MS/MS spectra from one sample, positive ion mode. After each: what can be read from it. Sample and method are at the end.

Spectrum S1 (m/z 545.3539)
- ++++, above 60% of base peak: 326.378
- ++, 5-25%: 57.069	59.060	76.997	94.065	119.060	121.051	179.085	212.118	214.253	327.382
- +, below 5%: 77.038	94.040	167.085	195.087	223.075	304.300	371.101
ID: Formula candidates: C26H49N4O8+, score 0.10. Small ions: 119.060 C7H7N2+, 94.065 C6H8N+, 59.060 C2H7N2+. Retention time: 1260 s.

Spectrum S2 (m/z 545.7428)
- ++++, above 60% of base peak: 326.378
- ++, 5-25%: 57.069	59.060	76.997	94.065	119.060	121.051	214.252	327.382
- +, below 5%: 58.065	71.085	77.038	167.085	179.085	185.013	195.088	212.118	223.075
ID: Small ions: 94.065 C6H8N+, 59.060 C2H7N2+. Retention time: 1261 s.

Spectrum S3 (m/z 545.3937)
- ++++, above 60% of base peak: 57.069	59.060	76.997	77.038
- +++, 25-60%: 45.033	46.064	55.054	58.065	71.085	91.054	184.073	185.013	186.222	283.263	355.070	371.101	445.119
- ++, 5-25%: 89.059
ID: Small ions: 91.054 C7H7+, 77.038 C6H5+, 71.085 C5H11+, 59.060 C2H7N2+, 58.065 C3H8N+. Often a marker: 91.054 (benzyl or tropylium); isomers are possible. Retention time: 1262 s.

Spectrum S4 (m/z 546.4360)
- ++++, above 60% of base peak: 326.378 [C22H48N+]
- +++, 25-60%: 59.060
- ++, 5-25%: 57.069 [C4H9+]	76.997	77.038 [C6H5+]	94.065 [C6H8N+]	119.060	121.051	179.085 [C14H11+]	195.089	212.118	214.253 [C14H32N+]	327.382
- +, below 5%: 46.028	46.064 [C2H8N+]	58.065 [C3H8N+]	94.040	167.085 [C13H11+]
ID: Ion formula probably C30H60NO7+. Retention time: 1266 s.

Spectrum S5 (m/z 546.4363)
- ++++, above 60% of base peak: 326.378 [C22H48N+]
- +++, 25-60%: 59.060
- ++, 5-25%: 57.069 [C4H9+]	58.065 [C3H8N+]	76.997	94.040	94.065 [C6H8N+]	119.060	120.987	121.051	179.085 [C14H11+]	185.013	195.090	212.118	214.253 [C14H32N+]	283.263 [C18H35O2+]	327.381	332.331
ID: Ion formula probably C30H60NO7+. Retention time: 1270 s.

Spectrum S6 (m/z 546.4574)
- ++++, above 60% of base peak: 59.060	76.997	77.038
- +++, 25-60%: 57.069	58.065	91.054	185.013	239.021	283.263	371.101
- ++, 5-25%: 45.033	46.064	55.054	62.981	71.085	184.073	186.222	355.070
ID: Small ions: 91.054 C7H7+, 71.085 C5H11+, 59.060 C2H7N2+, 58.065 C3H8N+. Often a marker: 91.054 (benzyl or tropylium); isomers are possible. Retention time: 1272 s.

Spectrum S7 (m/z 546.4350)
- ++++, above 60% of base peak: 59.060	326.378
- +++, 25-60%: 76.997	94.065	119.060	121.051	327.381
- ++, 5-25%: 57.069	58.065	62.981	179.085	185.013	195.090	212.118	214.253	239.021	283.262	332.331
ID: Ion formula probably C30H60NO7+. Retention time: 1273 s.

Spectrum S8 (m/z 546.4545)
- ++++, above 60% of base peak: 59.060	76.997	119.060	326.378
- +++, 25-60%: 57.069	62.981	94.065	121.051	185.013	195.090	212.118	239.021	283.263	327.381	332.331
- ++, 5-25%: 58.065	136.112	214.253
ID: Small ions: 136.112 C9H14N+, 119.060 C7H7N2+, 94.065 C6H8N+, 59.060 C2H7N2+, 58.065 C3H8N+. Retention time: 1276 s.

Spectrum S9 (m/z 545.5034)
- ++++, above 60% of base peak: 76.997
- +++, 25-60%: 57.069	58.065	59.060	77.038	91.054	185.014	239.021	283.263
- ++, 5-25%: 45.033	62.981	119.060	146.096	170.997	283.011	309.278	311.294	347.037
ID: Small ions: 119.060 C7H7N2+, 91.054 C7H7+, 77.038 C6H5+, 59.060 C2H7N2+, 58.065 C3H8N+. Often a marker: 91.054 (benzyl or tropylium); isomers are possible. Retention time: 1277 s.

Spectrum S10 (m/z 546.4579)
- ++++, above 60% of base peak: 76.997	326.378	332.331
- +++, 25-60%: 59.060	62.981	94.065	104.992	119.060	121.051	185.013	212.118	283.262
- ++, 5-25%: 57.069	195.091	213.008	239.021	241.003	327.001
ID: Small ions: 94.065 C6H8N+. Retention time: 1278 s.

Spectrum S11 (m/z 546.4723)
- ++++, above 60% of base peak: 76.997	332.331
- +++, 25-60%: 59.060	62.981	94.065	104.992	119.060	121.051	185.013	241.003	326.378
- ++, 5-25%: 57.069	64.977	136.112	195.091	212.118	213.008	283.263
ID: Small ions: 136.112 C9H14N+, 119.060 C7H7N2+, 94.065 C6H8N+, 59.060 C2H7N2+. Retention time: 1279 s.

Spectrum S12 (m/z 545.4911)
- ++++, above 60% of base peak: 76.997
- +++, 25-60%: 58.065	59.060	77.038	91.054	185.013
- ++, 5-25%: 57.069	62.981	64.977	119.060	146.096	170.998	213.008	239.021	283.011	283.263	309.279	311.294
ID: Small ions: 146.096 C10H12N+, 119.060 C7H7N2+, 91.054 C7H7+, 77.038 C6H5+, 59.060 C2H7N2+, 58.065 C3H8N+. Often a marker: 91.054 (benzyl or tropylium); isomers are possible. Retention time: 1279 s.

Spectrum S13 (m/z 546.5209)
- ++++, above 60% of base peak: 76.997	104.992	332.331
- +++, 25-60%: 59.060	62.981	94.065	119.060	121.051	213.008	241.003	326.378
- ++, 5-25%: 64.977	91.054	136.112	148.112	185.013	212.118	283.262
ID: Small ions: 148.112 C10H14N+, 136.112 C9H14N+, 94.065 C6H8N+, 91.054 C7H7+, 59.060 C2H7N2+. Often a marker: 91.054 (benzyl or tropylium); isomers are possible. Retention time: 1280 s.

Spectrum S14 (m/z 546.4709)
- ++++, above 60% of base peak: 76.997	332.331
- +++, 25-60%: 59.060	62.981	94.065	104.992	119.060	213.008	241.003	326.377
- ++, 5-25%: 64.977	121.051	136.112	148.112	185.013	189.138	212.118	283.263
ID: Small ions: 136.112 C9H14N+, 94.065 C6H8N+. Retention time: 1281 s.

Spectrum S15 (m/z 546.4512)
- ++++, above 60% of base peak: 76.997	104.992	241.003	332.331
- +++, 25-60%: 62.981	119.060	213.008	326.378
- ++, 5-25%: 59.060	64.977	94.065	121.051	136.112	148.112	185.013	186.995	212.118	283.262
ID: Small ions: 148.112 C10H14N+, 136.112 C9H14N+, 94.065 C6H8N+, 59.060 C2H7N2+. Retention time: 1282 s.

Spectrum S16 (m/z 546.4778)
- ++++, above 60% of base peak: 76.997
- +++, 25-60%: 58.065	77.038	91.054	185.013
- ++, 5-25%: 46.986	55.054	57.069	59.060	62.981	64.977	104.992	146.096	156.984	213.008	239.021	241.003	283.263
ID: Small ions: 91.054 C7H7+, 77.038 C6H5+, 58.065 C3H8N+. Often a marker: 91.054 (benzyl or tropylium); isomers are possible. Retention time: 1282 s.

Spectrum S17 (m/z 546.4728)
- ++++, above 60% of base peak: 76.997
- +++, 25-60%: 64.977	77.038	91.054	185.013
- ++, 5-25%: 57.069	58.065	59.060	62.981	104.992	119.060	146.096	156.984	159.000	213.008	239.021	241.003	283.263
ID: Small ions: 91.054 C7H7+, 77.038 C6H5+, 58.065 C3H8N+. Often a marker: 91.054 (benzyl or tropylium); isomers are possible. Retention time: 1283 s.

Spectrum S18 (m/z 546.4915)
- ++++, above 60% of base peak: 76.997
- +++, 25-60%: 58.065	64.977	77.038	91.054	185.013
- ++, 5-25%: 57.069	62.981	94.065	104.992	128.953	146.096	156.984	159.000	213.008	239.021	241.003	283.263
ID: Small ions: 94.065 C6H8N+, 91.054 C7H7+, 77.038 C6H5+, 58.065 C3H8N+. Often a marker: 91.054 (benzyl or tropylium); isomers are possible. Retention time: 1284 s.

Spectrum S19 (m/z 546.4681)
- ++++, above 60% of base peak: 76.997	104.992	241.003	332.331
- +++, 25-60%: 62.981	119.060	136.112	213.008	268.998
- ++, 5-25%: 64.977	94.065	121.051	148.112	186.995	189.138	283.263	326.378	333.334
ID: Small ions: 148.112 C10H14N+, 136.112 C9H14N+, 94.065 C6H8N+. Retention time: 1284 s.

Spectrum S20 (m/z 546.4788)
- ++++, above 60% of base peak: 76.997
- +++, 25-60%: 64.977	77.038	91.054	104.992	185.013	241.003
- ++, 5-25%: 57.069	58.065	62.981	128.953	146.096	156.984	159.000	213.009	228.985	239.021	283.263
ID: Small ions: 91.054 C7H7+, 77.038 C6H5+, 58.065 C3H8N+. Often a marker: 91.054 (benzyl or tropylium); isomers are possible. Retention time: 1284 s.

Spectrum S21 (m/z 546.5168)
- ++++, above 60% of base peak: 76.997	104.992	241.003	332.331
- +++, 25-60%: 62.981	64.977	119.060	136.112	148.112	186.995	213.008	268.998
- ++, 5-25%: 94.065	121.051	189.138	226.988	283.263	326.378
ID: Small ions: 148.112 C10H14N+, 136.112 C9H14N+, 94.065 C6H8N+. Retention time: 1285 s.

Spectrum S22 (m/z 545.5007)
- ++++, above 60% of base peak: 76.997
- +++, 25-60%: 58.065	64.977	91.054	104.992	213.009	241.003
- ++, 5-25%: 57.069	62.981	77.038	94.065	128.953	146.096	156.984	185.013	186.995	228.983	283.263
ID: Small ions: 94.065 C6H8N+, 91.054 C7H7+, 77.038 C6H5+, 58.065 C3H8N+. Often a marker: 91.054 (benzyl or tropylium); isomers are possible. Retention time: 1285 s.

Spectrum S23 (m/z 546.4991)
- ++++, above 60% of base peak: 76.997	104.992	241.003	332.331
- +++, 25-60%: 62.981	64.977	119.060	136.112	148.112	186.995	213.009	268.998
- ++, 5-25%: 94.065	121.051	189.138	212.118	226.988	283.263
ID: Small ions: 148.112 C10H14N+, 136.112 C9H14N+, 119.060 C7H7N2+, 94.065 C6H8N+. Retention time: 1286 s.

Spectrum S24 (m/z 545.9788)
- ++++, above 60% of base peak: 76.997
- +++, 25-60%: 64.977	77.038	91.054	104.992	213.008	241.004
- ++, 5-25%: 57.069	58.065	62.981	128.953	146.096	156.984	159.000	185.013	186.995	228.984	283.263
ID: Small ions: 146.096 C10H12N+, 91.054 C7H7+, 77.038 C6H5+, 58.065 C3H8N+. Often a marker: 91.054 (benzyl or tropylium); isomers are possible. Retention time: 1286 s.

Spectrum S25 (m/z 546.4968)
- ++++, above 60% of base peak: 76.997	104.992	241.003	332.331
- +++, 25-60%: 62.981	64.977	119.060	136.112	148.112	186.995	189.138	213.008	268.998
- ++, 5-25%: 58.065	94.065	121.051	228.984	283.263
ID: Small ions: 148.112 C10H14N+, 136.112 C9H14N+, 94.065 C6H8N+. Retention time: 1287 s.

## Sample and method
Source given for the study: Water
Study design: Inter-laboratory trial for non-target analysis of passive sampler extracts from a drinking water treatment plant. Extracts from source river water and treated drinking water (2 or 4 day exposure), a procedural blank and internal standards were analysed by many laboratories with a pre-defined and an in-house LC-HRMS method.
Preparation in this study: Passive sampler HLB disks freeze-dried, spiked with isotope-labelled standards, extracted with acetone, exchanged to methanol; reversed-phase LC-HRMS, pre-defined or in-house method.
Material: river water passive sampler extract
Method: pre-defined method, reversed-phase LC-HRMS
Keywords: Network
MassIVE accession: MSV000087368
